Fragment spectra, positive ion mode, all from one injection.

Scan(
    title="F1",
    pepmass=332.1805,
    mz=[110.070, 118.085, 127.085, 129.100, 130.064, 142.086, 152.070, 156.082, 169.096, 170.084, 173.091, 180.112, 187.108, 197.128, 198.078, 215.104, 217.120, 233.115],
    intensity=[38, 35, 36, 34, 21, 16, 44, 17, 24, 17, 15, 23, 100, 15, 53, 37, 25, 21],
    assignment=["C5H8N3+", "C5H12NO2+", "C6H11N2O+", "", "C9H8N+", "C7H12NO2+ loss of C7H14N2O4", "C8H10NO2+ loss of C6H16N2O4", "C11H10N+ loss of C3H16N2O6", "C8H13N2O2+ loss of C6H13NO4", "", "C7H13N2O3+ loss of C7H13NO3", "C9H14N3O+ loss of C5H12O5", "C8H15N2O3+ loss of C6H11NO3", "C10H17N2O2+ loss of C4H9NO4", "C9H12NO4+ loss of C5H14N2O2", "C9H15N2O4+ loss of C5H11NO2", "", "C9H17N2O5+ loss of C5H9NO"]
)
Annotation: Ion C14H26N3O6+, likely [M+H]+ of C14H25N3O6; structure open. A better scan would help confirm this. Observed at 134 s.

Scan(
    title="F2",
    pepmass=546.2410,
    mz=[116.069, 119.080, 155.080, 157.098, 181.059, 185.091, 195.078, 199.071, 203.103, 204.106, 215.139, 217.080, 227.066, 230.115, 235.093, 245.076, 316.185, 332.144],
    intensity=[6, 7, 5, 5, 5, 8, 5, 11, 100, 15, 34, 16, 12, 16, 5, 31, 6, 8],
    assignment=["", "", "", "C7H13N2O2+", "", "C8H13N2O3+", "C9H11N2O3+", "C8H11N2O4+", "C8H15N2O4+", "", "C10H19N2O3+", "", "C9H11N2O5+", "C9H16N3O4+", "C8H15N2O6+", "C9H13N2O6+", "", ""]
)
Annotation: Ion C22H36N5O11+, likely [M+H]+ of C22H35N5O11; structure open. Observed at 119 s.
Ranked candidates for C22H35N5O11 [M+H]+: CC(C)C(NC(=O)C(CCC(=O)O)NC(=O)C(N)CC(=O)O)C(=O)N1CCCC1C(=O)NC(CO)C(=O)O (in silico): 0.13; CC(C)C(NC(=O)C(CC(=O)O)NC(=O)C(N)CCC(=O)O)C(=O)N1CCCC1C(=O)NC(CO)C(=O)O (in silico): 0.04; other: 0.83

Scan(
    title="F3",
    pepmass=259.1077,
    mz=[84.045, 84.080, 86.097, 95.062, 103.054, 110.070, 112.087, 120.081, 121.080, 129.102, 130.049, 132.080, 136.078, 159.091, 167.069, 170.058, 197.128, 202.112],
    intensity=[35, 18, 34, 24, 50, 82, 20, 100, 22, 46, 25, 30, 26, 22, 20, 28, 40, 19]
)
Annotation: Tentative composition C14H15N2O3+. Another ion of the same compound would help confirm this. Observed at 139 s.

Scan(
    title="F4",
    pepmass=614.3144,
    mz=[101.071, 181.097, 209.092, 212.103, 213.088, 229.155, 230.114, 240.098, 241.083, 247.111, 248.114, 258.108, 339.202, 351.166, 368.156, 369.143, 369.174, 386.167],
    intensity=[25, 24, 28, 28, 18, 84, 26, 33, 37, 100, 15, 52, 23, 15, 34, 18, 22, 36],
    assignment=["C4H9N2O+", "C9H13N2O2+", "C10H13N2O3+", "C9H14N3O3+", "", "C11H21N2O3+", "", "", "", "", "", "", "", "", "", "C15H21N4O7+", "", ""]
)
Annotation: Ion C26H44N7O10+, likely [M+H]+ of C26H43N7O10; structure open. Class: Polypeptides. Observed at 153 s.

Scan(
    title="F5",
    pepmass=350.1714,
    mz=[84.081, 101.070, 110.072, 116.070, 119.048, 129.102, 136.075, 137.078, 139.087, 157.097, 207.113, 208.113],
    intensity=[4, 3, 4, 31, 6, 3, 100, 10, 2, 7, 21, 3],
    assignment=["", "", "C5H8N3+", "C5H10NO2+", "", "", "C8H10NO+", "", "", "C7H13N2O2+ loss of C10H11NO3", "C11H15N2O2+ loss of C6H9NO3", ""]
)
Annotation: [M+H]+ of C17H23N3O5; a weak lead is Ala-Tyr-Pro, CC(N)C(=O)NC(Cc1ccc(O)cc1)C(=O)N1CCCC1C(=O)O or something close to it. Class: Carboxylic acids and derivatives. Observed at 126 s.
Ranked candidates for C17H23N3O5 [M+H]+: Ala-Tyr-Pro, CC(N)C(=O)NC(Cc1ccc(O)cc1)C(=O)N1CCCC1C(=O)O: 0.27; Tyr-Ala-Pro, CC(NC(=O)C(N)Cc1ccc(O)cc1)C(=O)N1CCCC1C(=O)O: 0.14; other: 0.59

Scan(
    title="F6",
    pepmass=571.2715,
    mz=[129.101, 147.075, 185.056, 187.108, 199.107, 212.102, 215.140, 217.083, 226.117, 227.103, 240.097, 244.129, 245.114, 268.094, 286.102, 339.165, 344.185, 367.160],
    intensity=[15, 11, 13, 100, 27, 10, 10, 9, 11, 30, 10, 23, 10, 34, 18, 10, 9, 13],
    assignment=["", "C5H11N2O3+", "", "C8H15N2O3+", "C9H15N2O3+", "", "C10H19N2O3+", "", "", "", "C10H14N3O4+", "C10H18N3O4+", "", "", "", "", "", ""]
)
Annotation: Ion C24H39N6O10+, likely [M+H]+ of C24H38N6O10; structure open. A better scan would help confirm this. Observed at 143 s.

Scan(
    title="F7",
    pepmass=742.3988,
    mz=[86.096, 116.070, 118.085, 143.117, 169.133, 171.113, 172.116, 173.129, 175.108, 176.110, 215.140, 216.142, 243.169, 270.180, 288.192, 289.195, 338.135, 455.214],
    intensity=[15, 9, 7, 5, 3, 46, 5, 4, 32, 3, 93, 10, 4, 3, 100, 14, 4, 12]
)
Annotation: By mass alone: 118.085 C5H12NO2+, 116.070 C5H10NO2+, 86.096 C5H12N+. No confident formula. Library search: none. Observed at 161 s.

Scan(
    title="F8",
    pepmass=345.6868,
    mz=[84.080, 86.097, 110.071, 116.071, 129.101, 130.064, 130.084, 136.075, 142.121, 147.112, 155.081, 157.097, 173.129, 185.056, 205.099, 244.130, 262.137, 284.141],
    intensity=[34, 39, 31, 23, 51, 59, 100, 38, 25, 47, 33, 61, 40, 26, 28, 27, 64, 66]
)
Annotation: By mass alone: 116.071 C5H10NO2+, 86.097 C5H12N+, 84.080 C5H10N+. Often a marker: 86.097 (leucine or isoleucine immonium), 84.080 (lysine or pipecolate immonium); isomers are possible. No confident formula. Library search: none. Observed at 126 s.

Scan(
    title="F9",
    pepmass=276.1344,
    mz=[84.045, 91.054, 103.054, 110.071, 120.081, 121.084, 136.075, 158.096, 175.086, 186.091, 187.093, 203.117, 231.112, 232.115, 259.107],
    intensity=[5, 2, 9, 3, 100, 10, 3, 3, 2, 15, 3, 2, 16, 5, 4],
    assignment=["C4H6NO+ loss of C10H12N2O2", "", "C8H7+ loss of C6H11N3O3", "", "C8H10N+ loss of C6H8N2O3", "", "", "", "", "C12H12NO+ loss of C2H6N2O2", "", "", "C13H15N2O2+ loss of CH3NO", "", ""]
)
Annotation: [M+H]+ of C14H17N3O3; a weak lead is Cyclo(S-Phe-S-Gln), NC(=O)CCC1NC(=O)C(Cc2ccccc2)NC1=O or something close to it. Class: Carboxylic acids and derivatives. Observed at 137 s.
Ranked candidates for C14H17N3O3 [M+H]+: Cyclo(S-Phe-S-Gln), NC(=O)CCC1NC(=O)C(Cc2ccccc2)NC1=O: 0.66; other: 0.34

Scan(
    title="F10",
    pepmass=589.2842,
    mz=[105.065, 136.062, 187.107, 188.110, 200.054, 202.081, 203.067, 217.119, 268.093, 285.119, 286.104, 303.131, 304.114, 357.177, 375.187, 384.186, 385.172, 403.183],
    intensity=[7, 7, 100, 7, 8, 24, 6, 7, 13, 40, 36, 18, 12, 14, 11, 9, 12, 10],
    assignment=["C3H9N2O2+", "", "C8H15N2O3+", "", "C8H10NO5+", "C7H12N3O4+", "", "", "C11H14N3O5+", "", "", "", "", "", "", "", "", ""]
)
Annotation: Tentative composition C24H41N6O11+. Observed at 121 s.

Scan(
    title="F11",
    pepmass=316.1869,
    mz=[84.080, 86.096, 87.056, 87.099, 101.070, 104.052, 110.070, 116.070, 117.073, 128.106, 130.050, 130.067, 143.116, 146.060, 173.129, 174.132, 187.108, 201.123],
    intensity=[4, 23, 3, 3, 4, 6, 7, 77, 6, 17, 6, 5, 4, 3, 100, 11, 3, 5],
    assignment=["", "C5H12N+", "", "", "", "", "C5H8N3+", "C5H10NO2+", "", "C7H14NO+ loss of C7H12N2O4", "C5H8NO3+ loss of C9H18N2O2", "", "", "", "C8H17N2O2+ loss of C6H9NO3", "", "", "C9H17N2O3+ loss of C5H9NO2"]
)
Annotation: Ion C14H26N3O5+, likely [M+H]+ of C14H25N3O5; structure open. Class: Carboxylic acids and derivatives. Observed at 148 s.
Ranked candidates for C14H25N3O5 [M+H]+: Thr-Val-Pro, CC(C)C(NC(=O)C(N)C(C)O)C(=O)N1CCCC1C(=O)O: 0.13; Ser-Ile-Pro, CCC(C)C(NC(=O)C(N)CO)C(=O)N1CCCC1C(=O)O: 0.08; Ser-Leu-Pro, CC(C)CC(NC(=O)C(N)CO)C(=O)N1CCCC1C(=O)O: 0.04; other: 0.75

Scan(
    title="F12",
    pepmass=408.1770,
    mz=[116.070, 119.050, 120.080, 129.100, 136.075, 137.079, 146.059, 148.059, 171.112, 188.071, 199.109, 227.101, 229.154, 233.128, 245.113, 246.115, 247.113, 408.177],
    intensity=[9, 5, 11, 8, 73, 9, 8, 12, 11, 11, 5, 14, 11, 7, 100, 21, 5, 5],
    assignment=["C5H10NO2+", "C8H7O+", "C8H10N+", "", "C8H10NO+", "", "C9H8NO+", "C5H10NO4+", "C8H15N2O2+", "C11H10NO2+", "C9H15N2O3+", "C10H15N2O4+ loss of C9H11NO3", "C11H21N2O3+ loss of C8H5NO4", "C13H17N2O2+ loss of C6H9NO5", "C10H17N2O5+ loss of C9H9NO2", "", "C18H15O+ loss of CH11N3O6", "precursor"]
)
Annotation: [M+H]+ of C19H25N3O7; a weak lead is Tyr-Pro-Glu, NC(Cc1ccc(O)cc1)C(=O)N1CCCC1C(=O)NC(CCC(=O)O)C(=O)O or something close to it. Observed at 121 s.
Ranked candidates for C19H25N3O7 [M+H]+: Tyr-Pro-Glu, NC(Cc1ccc(O)cc1)C(=O)N1CCCC1C(=O)NC(CCC(=O)O)C(=O)O: 0.19; Tyr-Glu-Pro, NC(Cc1ccc(O)cc1)C(=O)NC(CCC(=O)O)C(=O)N1CCCC1C(=O)O: 0.07; other: 0.74

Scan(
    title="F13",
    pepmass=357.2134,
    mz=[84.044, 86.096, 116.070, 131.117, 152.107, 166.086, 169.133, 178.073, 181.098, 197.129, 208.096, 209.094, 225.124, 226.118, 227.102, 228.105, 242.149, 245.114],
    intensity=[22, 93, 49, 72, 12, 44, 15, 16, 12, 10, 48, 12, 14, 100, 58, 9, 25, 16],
    assignment=["C4H6NO+", "C5H12N+", "C5H10NO2+", "C6H15N2O+", "C9H14NO+", "C9H12NO2+ loss of C7H17N3O3", "C9H17N2O+ loss of C7H12N2O4", "C6H12NO5+ loss of C10H17N3", "C9H13N2O2+ loss of C7H16N2O3", "C10H17N2O2+ loss of C6H12N2O3", "C11H14NO3+ loss of C5H15N3O2", "", "C11H17N2O3+ loss of C5H12N2O2", "C10H16N3O3+ loss of C6H13NO2", "C10H15N2O4+ loss of C6H14N2O", "", "C11H20N3O3+ loss of C5H9NO2", "C10H17N2O5+ loss of C6H12N2"]
)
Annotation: [M+H]+ of C16H28N4O5; a weak lead is Ile-Gln-Pro, CCC(C)C(N)C(=O)NC(CCC(N)=O)C(=O)N1CCCC1C(=O)O or something close to it. Class: Carboxylic acids and derivatives. Observed at 115 s.

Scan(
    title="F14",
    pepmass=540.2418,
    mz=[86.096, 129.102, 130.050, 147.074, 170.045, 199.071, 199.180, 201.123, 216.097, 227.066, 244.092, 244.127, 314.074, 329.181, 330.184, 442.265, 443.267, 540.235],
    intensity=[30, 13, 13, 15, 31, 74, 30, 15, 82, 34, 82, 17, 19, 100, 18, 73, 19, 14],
    assignment=["C5H12N+", "C6H13N2O+", "C5H8NO3+", "", "", "", "C11H23N2O+", "C9H17N2O3+", "", "", "", "", "", "", "", "C20H36N5O6+ loss of H3PO4", "", ""]
)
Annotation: Ion C20H39N5O10P+, likely [M+H]+ of C20H38N5O10P; structure open. Observed at 133 s.

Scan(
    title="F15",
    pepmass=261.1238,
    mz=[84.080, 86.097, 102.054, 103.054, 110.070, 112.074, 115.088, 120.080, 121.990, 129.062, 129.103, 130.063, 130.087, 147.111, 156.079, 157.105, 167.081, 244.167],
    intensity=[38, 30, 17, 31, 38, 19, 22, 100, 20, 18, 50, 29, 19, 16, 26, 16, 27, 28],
    assignment=["C5H10N+ loss of C9H7NO3", "C5H12N+ loss of C9H5NO3", "C4H8NO2+ loss of C10H9NO", "C8H7+ loss of C6H10N2O3", "", "C6H10NO+ loss of C8H7NO2", "C5H11N2O+ loss of C9H6O2", "C8H10N+ loss of C6H7NO3", "", "", "C6H13N2O+ loss of C8H4O2", "C9H8N+ loss of C5H9NO3", "C6H12NO2+ loss of C8H5NO", "", "", "", "C8H11N2O2+ loss of C6H6O", ""]
)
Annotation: [M+H]+ of C14H16N2O3; a weak lead is cyclo(tyrosyl-prolyl), O=C1NC(Cc2ccc(O)cc2)C(=O)N2CCCC12 or something close to it. A better scan would help confirm this. Observed at 140 s.
Ranked candidates for C14H16N2O3 [M+H]+: cyclo(tyrosyl-prolyl), O=C1NC(Cc2ccc(O)cc2)C(=O)N2CCCC12: 0.68; O=C1NC2CCCN(C2=O)C1Cc1ccc(O)cc1: 0.04; other: 0.28

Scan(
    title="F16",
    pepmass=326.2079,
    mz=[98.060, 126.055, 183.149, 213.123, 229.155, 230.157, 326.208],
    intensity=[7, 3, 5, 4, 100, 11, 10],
    assignment=["C5H8NO+", "", "C10H19N2O+ loss of C6H9NO3", "C10H17N2O3+ loss of C6H11NO", "C11H21N2O3+ loss of C5H7NO", "", "precursor"]
)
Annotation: [M+H]+ of C16H27N3O4; a weak lead is Pro-Pro-Ile, CCC(C)C(NC(=O)C1CCCN1C(=O)C1CCCN1)C(=O)O or something close to it. Class: Polypeptides. Observed at 151 s.
Ranked candidates for C16H27N3O4 [M+H]+: Pro-Ile-Pro, CCC(C)C(NC(=O)C1CCCN1)C(=O)N1CCCC1C(=O)O: 0.20; Pro-Pro-Ile, CCC(C)C(NC(=O)C1CCCN1C(=O)C1CCCN1)C(=O)O: 0.11; Pro-Leu-Pro, CC(C)CC(NC(=O)C1CCCN1)C(=O)N1CCCC1C(=O)O: 0.08; Pro-Pro-Leu, CC(C)CC(NC(=O)C1CCCN1C(=O)C1CCCN1)C(=O)O: 0.05; other: 0.56

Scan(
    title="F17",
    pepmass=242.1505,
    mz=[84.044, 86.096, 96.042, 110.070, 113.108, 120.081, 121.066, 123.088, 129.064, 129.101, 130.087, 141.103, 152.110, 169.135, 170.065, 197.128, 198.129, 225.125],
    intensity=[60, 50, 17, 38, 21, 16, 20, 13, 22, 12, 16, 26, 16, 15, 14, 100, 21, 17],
    assignment=["C4H6NO+ loss of C7H14N2O2", "C5H12N+ loss of C6H8N2O3", "", "C5H8N3+ loss of C6H12O3", "C6H13N2+ loss of C5H7NO3", "C8H10N+ loss of C3H10N2O3", "C8H9O+ loss of C3H11N3O2", "", "C5H9N2O2+ loss of C6H11NO", "C6H13N2O+ loss of C5H7NO2", "C6H12NO2+ loss of C5H8N2O", "C7H13N2O+ loss of C4H7NO2", "", "C9H17N2O+ loss of C2H3NO2", "", "C10H17N2O2+ loss of CH3NO", "", "C11H17N2O3+ loss of NH3"]
)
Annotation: Ion C11H20N3O3+, likely [M+H]+ of C11H19N3O3; structure open. Class: Carboxylic acids and derivatives. A better scan would help confirm this. Observed at 129 s.
Ranked candidates for C11H19N3O3 [M+H]+: CC(C)CC1NC(=O)C(CCC(N)=O)NC1=O: 0.46; 3-(5-butan-2-yl-3,6-dioxopiperazin-2-yl)propanamide, CCC(C)C1NC(=O)C(CCC(N)=O)NC1=O (in silico): 0.04; other: 0.50

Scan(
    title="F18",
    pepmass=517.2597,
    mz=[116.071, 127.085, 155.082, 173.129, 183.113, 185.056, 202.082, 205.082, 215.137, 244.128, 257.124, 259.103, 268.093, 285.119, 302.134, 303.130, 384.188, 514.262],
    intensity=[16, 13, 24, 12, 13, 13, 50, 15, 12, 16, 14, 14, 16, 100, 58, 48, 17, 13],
    assignment=["C5H10NO2+", "", "C7H11N2O2+", "C8H17N2O2+", "C9H15N2O2+", "", "C7H12N3O4+", "", "", "", "", "", "C11H14N3O5+", "", "", "C11H19N4O6+", "C16H26N5O6+ loss of C5H11NO3", ""]
)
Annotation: Ion C21H37N6O9+, likely [M+H]+ of C21H36N6O9; structure open. Observed at 134 s.
Ranked candidates for C21H36N6O9 [M+H]+: CC(C)C(NC(=O)C(NC(=O)C(CO)NC(=O)C(N)CC(N)=O)C(C)O)C(=O)N1CCCC1C(=O)O (in silico): 0.07; CC(C)C(N)C(=O)NCC(=O)NC(CO)C(=O)NCC(=O)NC(C(=O)N1CCCC1C(=O)O)C(C)O: 0.03; other: 0.90

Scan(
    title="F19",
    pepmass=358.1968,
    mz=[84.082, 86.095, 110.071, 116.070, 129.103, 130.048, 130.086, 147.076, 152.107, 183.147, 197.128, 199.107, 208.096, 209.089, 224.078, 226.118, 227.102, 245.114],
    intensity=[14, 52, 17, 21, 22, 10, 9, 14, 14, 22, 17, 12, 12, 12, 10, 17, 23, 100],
    assignment=["C5H10N+", "C5H12N+", "C5H8N3+", "C5H10NO2+", "C6H13N2O+", "C5H8NO3+", "C6H12NO2+", "C5H11N2O3+", "C9H14NO+", "", "C10H17N2O2+ loss of C6H11NO4", "C9H15N2O3+ loss of C7H13NO3", "C11H14NO3+ loss of C5H14N2O3", "", "", "C10H16N3O3+ loss of C6H12O3", "C10H15N2O4+ loss of C6H13NO2", "C10H17N2O5+ loss of C6H11NO"]
)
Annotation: Tentative composition C16H28N3O6+. Observed at 128 s.
Ranked candidates for C16H27N3O6 [M+H]+: Ile-Pro-Glu, CCC(C)C(N)C(=O)N1CCCC1C(=O)NC(CCC(=O)O)C(=O)O: 0.15; Leu-Pro-Glu, CC(C)CC(N)C(=O)N1CCCC1C(=O)NC(CCC(=O)O)C(=O)O: 0.12; Leu-Glu-Pro, CC(C)CC(N)C(=O)NC(CCC(=O)O)C(=O)N1CCCC1C(=O)O: 0.04; other: 0.69

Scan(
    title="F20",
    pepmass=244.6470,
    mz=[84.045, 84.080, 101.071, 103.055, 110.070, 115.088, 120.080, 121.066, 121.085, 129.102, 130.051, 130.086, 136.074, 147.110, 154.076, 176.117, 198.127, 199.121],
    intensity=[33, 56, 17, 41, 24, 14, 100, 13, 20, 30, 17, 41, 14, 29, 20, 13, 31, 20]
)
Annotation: No confident formula. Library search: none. Observed at 136 s.

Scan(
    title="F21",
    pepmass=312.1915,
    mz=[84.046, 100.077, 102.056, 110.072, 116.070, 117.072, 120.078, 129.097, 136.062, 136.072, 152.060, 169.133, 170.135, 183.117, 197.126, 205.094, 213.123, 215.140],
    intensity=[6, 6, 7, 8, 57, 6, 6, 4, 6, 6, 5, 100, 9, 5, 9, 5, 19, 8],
    assignment=["C4H6NO+", "C5H10NO+", "C4H8NO2+", "C5H8N3+", "C5H10NO2+ loss of C10H16N2O2", "", "", "", "", "C3H10N3O3+ loss of C12H16O", "", "C9H17N2O+ loss of C6H9NO3", "", "C14H15+ loss of CH11N3O4", "", "", "C10H17N2O3+ loss of C5H9NO", "C10H19N2O3+ loss of C5H7NO"]
)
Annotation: [M+H]+ of C15H25N3O4; a weak lead is Val-pro-pro, CC(C)C(N)C(=O)N1CCCC1C(=O)N1CCCC1C(=O)O or something close to it. A better scan would help confirm this. Observed at 115 s.
Ranked candidates for C15H25N3O4 [M+H]+: Val-pro-pro, CC(C)C(N)C(=O)N1CCCC1C(=O)N1CCCC1C(=O)O: 0.50; other: 0.50

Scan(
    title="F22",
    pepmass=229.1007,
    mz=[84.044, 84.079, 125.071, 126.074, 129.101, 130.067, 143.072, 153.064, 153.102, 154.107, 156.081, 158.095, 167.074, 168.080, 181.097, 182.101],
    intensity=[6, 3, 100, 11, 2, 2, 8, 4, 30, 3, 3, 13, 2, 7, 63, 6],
    assignment=["C4H6NO+ loss of C6H11NOS", "", "C6H9N2O+ loss of C4H8OS", "", "", "", "", "", "C8H13N2O+ loss of C2H4OS", "", "", "", "", "", "C9H13N2O2+ loss of CH4S", ""]
)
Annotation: [M+H]+ of C10H16N2O2S; a weak lead is cyclo(methionylpropyl), CSCCC1NC(=O)C2CCCN2C1=O or something close to it. Observed at 159 s.
Ranked candidates for C10H16N2O2S [M+H]+: cyclo(methionylpropyl), CSCCC1NC(=O)C2CCCN2C1=O: 0.55; other: 0.45

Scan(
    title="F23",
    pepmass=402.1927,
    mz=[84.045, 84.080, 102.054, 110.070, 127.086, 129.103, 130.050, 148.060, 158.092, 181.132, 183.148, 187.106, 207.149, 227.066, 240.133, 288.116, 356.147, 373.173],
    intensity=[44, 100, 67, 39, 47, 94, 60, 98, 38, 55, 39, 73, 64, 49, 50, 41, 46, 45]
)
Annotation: By mass alone: 102.054 C4H8NO2+, 84.080 C5H10N+. Often a marker: 84.080 (lysine or pipecolate immonium); isomers are possible. No confident formula. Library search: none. Observed at 121 s.

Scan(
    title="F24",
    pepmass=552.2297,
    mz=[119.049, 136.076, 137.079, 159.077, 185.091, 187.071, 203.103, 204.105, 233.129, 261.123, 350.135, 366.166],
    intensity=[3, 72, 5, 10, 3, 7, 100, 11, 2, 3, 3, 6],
    assignment=["", "C8H10NO+", "", "C6H11N2O3+", "", "C7H11N2O4+", "C8H15N2O4+", "", "", "", "", ""]
)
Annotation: [M+H]+ of C24H33N5O10; a weak lead is CC(NC(=O)C(N)CC(=O)O)C(=O)NC(Cc1ccc(O)cc1)C(=O)N1CCCC1C(=O)NC(CO)C(=O)O or something close to it. Class: Polypeptides. Observed at 135 s.
Ranked candidates for C24H33N5O10 [M+H]+: CC(NC(=O)C(N)CC(=O)O)C(=O)NC(Cc1ccc(O)cc1)C(=O)N1CCCC1C(=O)NC(CO)C(=O)O: 0.55; other: 0.45

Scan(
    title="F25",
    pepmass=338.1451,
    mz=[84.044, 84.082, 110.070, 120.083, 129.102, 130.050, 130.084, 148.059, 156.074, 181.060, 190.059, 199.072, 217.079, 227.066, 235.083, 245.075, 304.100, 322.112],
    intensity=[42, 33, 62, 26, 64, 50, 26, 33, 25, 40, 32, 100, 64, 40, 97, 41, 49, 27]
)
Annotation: By mass alone: 84.082 C5H10N+. Often a marker: 84.082 (lysine or pipecolate immonium); isomers are possible. No confident formula. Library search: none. Observed at 145 s.

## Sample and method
Source given for the study: environmental samples
Mass spectrometer: maXis
Preparation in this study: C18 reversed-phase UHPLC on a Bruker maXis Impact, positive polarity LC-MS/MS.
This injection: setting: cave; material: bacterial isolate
Data set: Cave Bacteria Metabolic Profiling
